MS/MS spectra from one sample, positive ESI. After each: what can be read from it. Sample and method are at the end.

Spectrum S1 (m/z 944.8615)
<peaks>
m/z 88.112 intensidad 100
m/z 264.268 intensidad 5 C18H34N+
m/z 265.272 intensidad 3
m/z 687.533 intensidad 5
</peaks>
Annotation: Best ion formula, uncertain: C60H114NO6+. Estimated probability 0.85. It comes off at 17.4 min. CE 25.

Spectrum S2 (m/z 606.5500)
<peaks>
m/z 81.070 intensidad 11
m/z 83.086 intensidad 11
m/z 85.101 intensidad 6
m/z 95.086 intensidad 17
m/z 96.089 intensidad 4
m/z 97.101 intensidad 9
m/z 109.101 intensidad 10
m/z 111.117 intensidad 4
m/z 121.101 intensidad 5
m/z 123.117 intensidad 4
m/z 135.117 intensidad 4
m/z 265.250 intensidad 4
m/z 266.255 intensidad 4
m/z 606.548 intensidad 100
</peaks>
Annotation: By mass alone: 135.117 C10H15+, 123.117 C9H15+, 121.101 C9H13+, 111.117 C8H15+, 109.101 C8H13+, 97.101 C7H13+, 95.086 C7H11+, 85.101 C6H13+, 83.086 C6H11+, 81.070 C6H9+. It comes off at 17.4 min. CE 25.

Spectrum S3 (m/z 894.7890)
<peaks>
m/z 81.070 intensidad 20 C6H9+
m/z 83.086 intensidad 14 C6H11+
m/z 85.101 intensidad 45 C6H13+
m/z 95.086 intensidad 20 C7H11+
m/z 97.101 intensidad 17 C7H13+
m/z 102.128 intensidad 17 C6H16N+
m/z 121.101 intensidad 15 C9H13+
m/z 549.523 intensidad 100 C36H69O3+
m/z 589.516 intensidad 17
m/z 590.521 intensidad 38
m/z 611.500 intensidad 41
m/z 612.502 intensidad 61
m/z 626.519 intensidad 22
m/z 637.515 intensidad 31
</peaks>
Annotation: Best ion formula, uncertain: C58H104NO5+. Another ion of the same compound would help confirm this. Estimated probability 0.79. It comes off at 17.4 min. CE 25.

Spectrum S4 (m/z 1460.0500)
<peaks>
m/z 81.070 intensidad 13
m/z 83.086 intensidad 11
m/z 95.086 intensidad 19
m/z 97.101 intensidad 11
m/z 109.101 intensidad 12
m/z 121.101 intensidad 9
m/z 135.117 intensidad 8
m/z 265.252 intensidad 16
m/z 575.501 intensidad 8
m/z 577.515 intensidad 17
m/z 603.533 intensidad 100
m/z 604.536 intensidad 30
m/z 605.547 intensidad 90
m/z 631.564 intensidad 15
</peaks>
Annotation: Best ion formula, uncertain: C81H151O17P2+. The selected precursor is its M+2 isotope peak. It comes off at 17.4 min. CE 25.

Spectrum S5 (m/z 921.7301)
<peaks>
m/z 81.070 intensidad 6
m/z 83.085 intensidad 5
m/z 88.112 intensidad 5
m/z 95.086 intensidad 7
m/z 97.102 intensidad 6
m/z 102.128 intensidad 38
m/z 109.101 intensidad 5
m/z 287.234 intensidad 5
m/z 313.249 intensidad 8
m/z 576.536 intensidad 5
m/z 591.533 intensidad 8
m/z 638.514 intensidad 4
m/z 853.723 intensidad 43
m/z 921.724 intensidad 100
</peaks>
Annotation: By mass alone: 109.101 C8H13+, 102.128 C6H16N+, 97.102 C7H13+, 95.086 C7H11+, 88.112 C5H14N+, 83.085 C6H11+, 81.070 C6H9+. It comes off at 17.4 min. CE 25.

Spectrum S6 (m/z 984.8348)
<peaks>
m/z 81.070 intensidad 5 C6H9+
m/z 85.102 intensidad 21 C6H13+
m/z 91.054 intensidad 5 C7H7+
m/z 93.070 intensidad 5 C7H9+
m/z 95.086 intensidad 6 C7H11+
m/z 102.128 intensidad 100 C6H16N+
m/z 119.086 intensidad 5 C9H11+
m/z 131.085 intensidad 5 C10H11+
m/z 609.522 intensidad 8 C36H74KO4+
m/z 639.569 intensidad 22
m/z 699.525 intensidad 4
m/z 701.545 intensidad 8
m/z 727.562 intensidad 12 C44H80KO5+
m/z 854.725 intensidad 7
</peaks>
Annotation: Best ion formula, uncertain: C60H115KNO6+. Another ion of the same compound would help confirm this. Estimated probability 0.69. It comes off at 17.4 min. CE 25.

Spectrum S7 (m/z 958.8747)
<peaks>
m/z 81.070 intensidad 7 C6H9+
m/z 85.101 intensidad 8 C6H13+
m/z 88.112 intensidad 41
m/z 93.070 intensidad 5 C7H9+
m/z 95.086 intensidad 7 C7H11+
m/z 102.128 intensidad 100
m/z 109.101 intensidad 6 C8H13+
m/z 604.537 intensidad 5
m/z 613.558 intensidad 6
m/z 626.518 intensidad 8
m/z 654.554 intensidad 8
m/z 675.530 intensidad 19
m/z 676.535 intensidad 20
m/z 701.549 intensidad 12
</peaks>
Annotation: Best ion formula, uncertain: C61H116NO6+. A better scan would help confirm this. Estimated probability 0.75. It comes off at 17.4 min. CE 25.

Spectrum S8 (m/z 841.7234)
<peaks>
m/z 81.070 intensidad 1 C6H9+
m/z 83.086 intensidad 1 C6H11+
m/z 95.086 intensidad 1 C7H11+
m/z 109.101 intensidad 1 C8H13+
m/z 537.486 intensidad 3
m/z 549.486 intensidad 1 C33H66NaO4+
m/z 559.468 intensidad 4 C34H64NaO4+
m/z 563.502 intensidad 4 C34H68NaO4+
m/z 571.468 intensidad 2
m/z 577.518 intensidad 2
m/z 585.484 intensidad 6 C36H66NaO4+
m/z 599.498 intensidad 3
m/z 613.518 intensidad 1 C38H70NaO4+
m/z 841.722 intensidad 100 precursor
</peaks>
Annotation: Ion C52H98NaO6+, likely [M+Na]+ of C52H98O6; structure open. Class: Glycerolipids. Estimated probability 0.90. It comes off at 17.4 min. CE 25.

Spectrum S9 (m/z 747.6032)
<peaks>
m/z 184.073 intensidad 11
m/z 185.076 intensidad 1
m/z 369.351 intensidad 2 C27H45+
m/z 379.260 intensidad 37 C24H36NaO2+
m/z 747.603 intensidad 100 precursor
</peaks>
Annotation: A weak lead: CE 24:6, C51H80O2, [M+Na]+. Estimated probability 0.66. It comes off at 17.4 min. CE 25.

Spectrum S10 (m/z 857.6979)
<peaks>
m/z 81.070 intensidad 55 C6H9+
m/z 83.086 intensidad 33 C6H11+
m/z 95.086 intensidad 71 C7H11+
m/z 109.101 intensidad 42 C8H13+
m/z 121.101 intensidad 32 C9H13+
m/z 289.252 intensidad 58 C20H33O+
m/z 313.273 intensidad 59 C19H37O3+
m/z 527.481 intensidad 39 C36H63O2+
m/z 551.502 intensidad 37
m/z 575.502 intensidad 63 C37H67O4+
m/z 577.518 intensidad 33 C37H69O4+
m/z 600.506 intensidad 49
m/z 601.517 intensidad 100 C39H69O4+
m/z 839.745 intensidad 34
</peaks>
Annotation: Best ion formula, uncertain: C52H98KO6+. The spectrum may be mixed. It comes off at 17.4 min. CE 25.

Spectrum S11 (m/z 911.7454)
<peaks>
m/z 81.070 intensidad 1 C6H9+
m/z 83.086 intensidad 1 C6H11+
m/z 95.086 intensidad 1 C7H11+
m/z 109.101 intensidad 1 C8H13+
m/z 121.101 intensidad 1 C9H13+
m/z 135.117 intensidad 1 C10H15+
m/z 279.268 intensidad 2 C19H35O+
m/z 351.229 intensidad 2 C22H32NaO2+
m/z 583.505 intensidad 1 C37H68NaO3+
m/z 629.479 intensidad 1
m/z 911.743 intensidad 100 precursor
</peaks>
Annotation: Best ion formula, uncertain: C59H100NaO5+. Estimated probability 0.51. It comes off at 17.4 min. CE 25.

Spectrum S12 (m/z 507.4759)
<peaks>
m/z 81.070 intensidad 7 C6H9+
m/z 83.086 intensidad 16 C6H11+
m/z 85.102 intensidad 78 C6H13+
m/z 95.086 intensidad 8 C7H11+
m/z 97.101 intensidad 15 C7H13+
m/z 99.117 intensidad 12 C7H15+
m/z 109.101 intensidad 8 C8H13+
m/z 111.117 intensidad 9 C8H15+
m/z 113.132 intensidad 9 C8H17+
m/z 121.101 intensidad 4 C9H13+
m/z 169.195 intensidad 3 C12H25+
m/z 225.221 intensidad 4 C15H29O+
m/z 265.253 intensidad 3 C18H33O+
m/z 507.477 intensidad 100 precursor
</peaks>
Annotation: Best ion formula, uncertain: C33H63O3+. Estimated probability 0.89. It comes off at 17.4 min. CE 25.

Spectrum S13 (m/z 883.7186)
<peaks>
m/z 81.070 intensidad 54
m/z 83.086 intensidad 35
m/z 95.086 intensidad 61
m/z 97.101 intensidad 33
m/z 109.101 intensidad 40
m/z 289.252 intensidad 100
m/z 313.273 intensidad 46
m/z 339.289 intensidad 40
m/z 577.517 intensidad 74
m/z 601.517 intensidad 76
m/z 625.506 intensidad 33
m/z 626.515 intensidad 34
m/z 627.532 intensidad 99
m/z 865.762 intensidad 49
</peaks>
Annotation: By mass alone: 109.101 C8H13+, 97.101 C7H13+, 95.086 C7H11+, 83.086 C6H11+, 81.070 C6H9+. It comes off at 17.4 min. CE 25.

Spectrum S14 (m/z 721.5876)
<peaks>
m/z 184.073 intensidad 3
m/z 353.244 intensidad 41 C22H34NaO2+
m/z 369.350 intensidad 2
m/z 721.588 intensidad 100 precursor
</peaks>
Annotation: A weak lead: CE 22:5, C49H78O2, [M+Na]+. Estimated probability 0.66. It comes off at 17.4 min. CE 25.

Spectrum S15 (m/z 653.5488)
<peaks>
m/z 79.055 intensidad 5 C6H7+
m/z 81.070 intensidad 13 C6H9+
m/z 83.086 intensidad 8 C6H11+
m/z 91.054 intensidad 5 C7H7+
m/z 93.070 intensidad 7 C7H9+
m/z 95.086 intensidad 16 C7H11+
m/z 97.101 intensidad 6 C7H13+
m/z 107.086 intensidad 6 C8H11+
m/z 109.101 intensidad 10 C8H13+
m/z 119.085 intensidad 5 C9H11+
m/z 121.101 intensidad 10 C9H13+
m/z 133.101 intensidad 5 C10H13+
m/z 135.117 intensidad 7 C10H15+
m/z 653.548 intensidad 100 precursor
</peaks>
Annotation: Best ion formula, uncertain: C43H73O4+. Class: Glycerolipids. Estimated probability 0.88. It comes off at 17.4 min. CE 25.

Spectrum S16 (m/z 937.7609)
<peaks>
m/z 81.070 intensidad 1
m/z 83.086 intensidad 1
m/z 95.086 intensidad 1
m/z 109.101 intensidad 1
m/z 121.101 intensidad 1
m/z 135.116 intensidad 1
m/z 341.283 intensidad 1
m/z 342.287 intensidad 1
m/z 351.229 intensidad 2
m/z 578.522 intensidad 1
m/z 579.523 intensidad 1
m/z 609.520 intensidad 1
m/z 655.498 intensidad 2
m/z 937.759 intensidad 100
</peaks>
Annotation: Best ion formula, uncertain: C58H106KO6+. Another ion of the same compound would help confirm this. It comes off at 17.4 min. CE 25.

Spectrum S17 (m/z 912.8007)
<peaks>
m/z 81.070 intensidad 62 C6H9+
m/z 83.086 intensidad 37 C6H11+
m/z 95.086 intensidad 69 C7H11+
m/z 97.102 intensidad 33 C7H13+
m/z 109.101 intensidad 42 C8H13+
m/z 121.101 intensidad 39 C9H13+
m/z 203.179 intensidad 39 C15H23+
m/z 279.268 intensidad 56 C19H35O+
m/z 351.228 intensidad 51
m/z 352.232 intensidad 34
m/z 577.518 intensidad 53 C37H69O4+
m/z 591.533 intensidad 100 C38H71O4+
m/z 613.516 intensidad 33
m/z 630.494 intensidad 48
</peaks>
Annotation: Ion C58H106NO6+, likely [M+NH4]+ of C58H102O6; structure open. Class: Glycerolipids. Estimated probability 0.81. The spectrum may be mixed. It comes off at 17.4 min. CE 25.

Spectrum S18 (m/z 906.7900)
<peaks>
m/z 79.054 intensidad 5 C6H7+
m/z 81.070 intensidad 7 C6H9+
m/z 83.086 intensidad 5 C6H11+
m/z 91.055 intensidad 6 C7H7+
m/z 93.070 intensidad 6 C7H9+
m/z 95.086 intensidad 9 C7H11+
m/z 109.101 intensidad 6 C8H13+
m/z 121.101 intensidad 5 C9H13+
m/z 131.085 intensidad 6 C10H11+
m/z 240.268 intensidad 6
m/z 265.253 intensidad 5 C18H33O+
m/z 621.488 intensidad 5 C41H65O4+
m/z 623.502 intensidad 18 C41H67O4+
m/z 649.517 intensidad 100 C43H69O4+
</peaks>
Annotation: Best ion formula, uncertain: C59H104NO5+. Another ion of the same compound would help confirm this. Estimated probability 0.84. It comes off at 17.4 min. CE 25.

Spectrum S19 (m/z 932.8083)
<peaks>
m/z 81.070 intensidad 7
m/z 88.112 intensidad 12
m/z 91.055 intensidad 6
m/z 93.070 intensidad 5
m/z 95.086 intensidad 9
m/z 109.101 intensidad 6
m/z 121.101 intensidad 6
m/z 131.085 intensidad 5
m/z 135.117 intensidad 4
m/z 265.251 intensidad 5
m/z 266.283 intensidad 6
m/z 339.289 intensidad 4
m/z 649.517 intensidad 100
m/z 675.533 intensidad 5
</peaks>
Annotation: By mass alone: 121.101 C9H13+, 109.101 C8H13+, 95.086 C7H11+, 93.070 C7H9+, 91.055 C7H7+, 88.112 C5H14N+, 81.070 C6H9+. It comes off at 17.4 min. CE 25.

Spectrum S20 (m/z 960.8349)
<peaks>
m/z 81.070 intensidad 24 C6H9+
m/z 83.086 intensidad 16 C6H11+
m/z 85.101 intensidad 17 C6H13+
m/z 88.112 intensidad 100 C5H14N+
m/z 95.086 intensidad 27 C7H11+
m/z 97.101 intensidad 18 C7H13+
m/z 102.128 intensidad 24 C6H16N+
m/z 109.101 intensidad 16 C8H13+
m/z 121.101 intensidad 21 C9H13+
m/z 264.268 intensidad 19 C18H34N+
m/z 311.236 intensidad 17 C22H31O+
m/z 676.539 intensidad 23
m/z 677.538 intensidad 41 C44H71NO4+•
m/z 703.556 intensidad 29
</peaks>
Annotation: Best ion formula, uncertain: C63H110NO5+. Another ion of the same compound would help confirm this. Estimated probability 0.88. It comes off at 17.4 min. CE 25.

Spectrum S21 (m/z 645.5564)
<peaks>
m/z 135.116 intensidad 2 C10H15+
m/z 147.116 intensidad 1
m/z 161.133 intensidad 2 C12H17+
m/z 277.213 intensidad 37 C16H30NaO2+
m/z 369.351 intensidad 5 C27H45+
m/z 645.557 intensidad 100 precursor
</peaks>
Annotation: A weak lead: CE 16:1, C43H74O2, [M+Na]+. Estimated probability 0.62. It comes off at 17.5 min. CE 25.

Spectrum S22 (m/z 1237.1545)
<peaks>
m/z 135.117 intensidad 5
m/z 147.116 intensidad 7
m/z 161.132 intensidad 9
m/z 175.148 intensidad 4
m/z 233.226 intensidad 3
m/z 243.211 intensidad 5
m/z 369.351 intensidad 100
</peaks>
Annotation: By mass alone: 161.132 C12H17+, 147.116 C11H15+, 135.117 C10H15+. It comes off at 17.5 min. CE 25.

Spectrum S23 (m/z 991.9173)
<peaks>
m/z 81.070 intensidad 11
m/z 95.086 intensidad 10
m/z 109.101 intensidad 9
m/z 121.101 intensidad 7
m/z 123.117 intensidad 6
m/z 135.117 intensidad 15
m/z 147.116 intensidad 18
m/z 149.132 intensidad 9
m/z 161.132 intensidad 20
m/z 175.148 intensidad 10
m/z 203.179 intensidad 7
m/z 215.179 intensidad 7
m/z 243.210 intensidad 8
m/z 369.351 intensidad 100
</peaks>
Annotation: By mass alone: 161.132 C12H17+, 149.132 C11H17+, 147.116 C11H15+, 135.117 C10H15+, 123.117 C9H15+, 121.101 C9H13+, 109.101 C8H13+, 95.086 C7H11+, 81.070 C6H9+. It comes off at 17.5 min. CE 25.

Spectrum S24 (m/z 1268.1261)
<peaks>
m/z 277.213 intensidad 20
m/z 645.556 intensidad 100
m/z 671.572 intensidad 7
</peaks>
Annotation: Best ion formula, uncertain: C86H148NaO4+. Some main peaks are unassigned, so the spectrum may be mixed. It comes off at 17.5 min. CE 25.

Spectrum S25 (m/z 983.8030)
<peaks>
m/z 81.070 intensidad 1 C6H9+
m/z 83.086 intensidad 1 C6H11+
m/z 93.070 intensidad 1 C7H9+
m/z 95.086 intensidad 1 C7H11+
m/z 109.101 intensidad 1 C8H13+
m/z 121.101 intensidad 1 C9H13+
m/z 135.116 intensidad 1 C10H15+
m/z 265.252 intensidad 1 C18H33O+
m/z 381.275 intensidad 1 C24H38NaO2+
m/z 603.533 intensidad 3
m/z 625.515 intensidad 5 C39H70NaO4+
m/z 679.565 intensidad 4
m/z 701.546 intensidad 11 C45H74NaO4+
m/z 983.801 intensidad 100 precursor
</peaks>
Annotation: Best ion formula, uncertain: C63H108NaO6+. It comes off at 17.5 min. CE 25.

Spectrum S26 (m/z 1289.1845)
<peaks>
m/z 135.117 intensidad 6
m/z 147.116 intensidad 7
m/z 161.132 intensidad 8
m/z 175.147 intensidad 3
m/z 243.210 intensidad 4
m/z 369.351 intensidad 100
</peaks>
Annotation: By mass alone: 161.132 C12H17+, 147.116 C11H15+, 135.117 C10H15+. It comes off at 17.5 min. CE 25.

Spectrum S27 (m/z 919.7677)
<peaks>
m/z 81.070 intensidad 1 C6H9+
m/z 95.086 intensidad 2 C7H11+
m/z 109.101 intensidad 1 C8H13+
m/z 601.518 intensidad 1
m/z 603.534 intensidad 1
m/z 611.502 intensidad 1
m/z 615.533 intensidad 3 C38H72NaO4+
m/z 617.545 intensidad 1
m/z 623.501 intensidad 2 C39H68NaO4+
m/z 625.515 intensidad 2
m/z 637.515 intensidad 7 C40H70NaO4+
m/z 639.531 intensidad 2 C40H72NaO4+
m/z 651.530 intensidad 1
m/z 919.770 intensidad 100 precursor
</peaks>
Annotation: Best ion formula, uncertain: C58H104NaO6+. It comes off at 17.5 min. CE 25.

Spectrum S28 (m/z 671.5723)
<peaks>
m/z 147.117 intensidad 1
m/z 303.229 intensidad 34 C18H32NaO2+
m/z 369.351 intensidad 3 C27H45+
m/z 671.572 intensidad 100 precursor
</peaks>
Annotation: A weak lead: CE 18:2, C45H76O2, [M+Na]+. Estimated probability 0.58. It comes off at 17.5 min. CE 25.

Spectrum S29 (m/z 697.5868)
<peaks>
m/z 81.070 intensidad 1
m/z 95.086 intensidad 1
m/z 147.116 intensidad 1
m/z 329.244 intensidad 28 C20H34NaO2+
m/z 369.352 intensidad 1 C27H45+
m/z 697.588 intensidad 100 precursor
</peaks>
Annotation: Ion C47H78NaO2+, likely [M+Na]+ of C47H78O2; structure open. Estimated probability 0.94. It comes off at 17.5 min. CE 25.

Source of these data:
Organism or sample type: Homo sapiens
MS platform: ABI Sciex 6600 TripleTOF
Material: Cultured cells
Strain: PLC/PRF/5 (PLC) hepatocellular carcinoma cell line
Genotype: wild type
Sample: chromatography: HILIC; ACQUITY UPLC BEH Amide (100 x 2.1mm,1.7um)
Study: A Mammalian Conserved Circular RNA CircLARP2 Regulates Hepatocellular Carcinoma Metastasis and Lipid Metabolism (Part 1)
